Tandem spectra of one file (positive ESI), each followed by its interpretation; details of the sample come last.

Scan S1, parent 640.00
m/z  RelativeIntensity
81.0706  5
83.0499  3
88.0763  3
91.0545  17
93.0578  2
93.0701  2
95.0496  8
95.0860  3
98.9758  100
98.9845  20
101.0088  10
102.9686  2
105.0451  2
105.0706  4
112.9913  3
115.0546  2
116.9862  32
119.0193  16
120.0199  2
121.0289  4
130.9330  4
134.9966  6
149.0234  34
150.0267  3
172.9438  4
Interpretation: Reads as inorganic or metal-containing ion. A better scan would help confirm this. (p = 0.78). Retention 5.3 min.

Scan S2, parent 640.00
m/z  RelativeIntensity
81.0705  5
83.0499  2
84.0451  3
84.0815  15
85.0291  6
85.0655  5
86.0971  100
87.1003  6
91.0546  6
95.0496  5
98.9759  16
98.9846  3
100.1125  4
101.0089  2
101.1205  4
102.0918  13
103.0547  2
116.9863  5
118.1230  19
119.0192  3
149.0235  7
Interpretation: Reads as inorganic or metal-containing ion. A better scan would help confirm this. (p = 0.78). Retention 5.3 min.

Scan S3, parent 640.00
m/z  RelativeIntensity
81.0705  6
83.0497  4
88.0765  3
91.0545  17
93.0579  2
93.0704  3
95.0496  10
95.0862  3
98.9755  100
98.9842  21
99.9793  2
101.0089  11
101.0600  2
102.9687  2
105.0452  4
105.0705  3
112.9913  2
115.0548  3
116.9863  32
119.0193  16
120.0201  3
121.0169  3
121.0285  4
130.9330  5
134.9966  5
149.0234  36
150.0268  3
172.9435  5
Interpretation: Reads as inorganic or metal-containing ion. A better scan would help confirm this. (p = 0.78). Retention 5.3 min.

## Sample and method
Organism or sample type: Ovis aries
Mass spectrometer: SYNAPT G2 HDMS (Waters)
Preparation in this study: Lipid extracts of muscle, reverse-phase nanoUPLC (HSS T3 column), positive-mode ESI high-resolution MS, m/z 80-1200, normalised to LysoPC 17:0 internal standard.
Treatment: untreated control
Method: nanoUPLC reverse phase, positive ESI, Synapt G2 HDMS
Material: infraspinatus muscle
Project: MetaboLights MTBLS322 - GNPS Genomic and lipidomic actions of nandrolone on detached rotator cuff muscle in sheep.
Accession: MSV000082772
